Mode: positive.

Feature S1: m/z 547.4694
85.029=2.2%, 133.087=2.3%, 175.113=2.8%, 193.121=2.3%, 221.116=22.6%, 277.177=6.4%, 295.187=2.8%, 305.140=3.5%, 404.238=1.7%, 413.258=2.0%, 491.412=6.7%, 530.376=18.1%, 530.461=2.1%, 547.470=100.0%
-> Ion formula probably C35H63O4+. Observed at 7.2 min.
Peak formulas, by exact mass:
- 547.470 = C35H63O4+ (precursor)
- 491.412 = C31H55O4+
- 295.187 = C17H27O4+
- 277.177 = C17H25O3+
- 221.116 = C13H17O3+
- 193.121 = C12H17O2+
- 175.113 = C12H15O+
- 85.029 = C4H5O2+

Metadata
Organism: Mus musculus
This injection: genotype: wild type; material: tibialis anterior skeletal muscle; method: positive mode
Dataset: Metabolomics Workbench ST000753 - GNPS - Comparison of the metabolome and lipidome of wild type and mdx/mTR mice
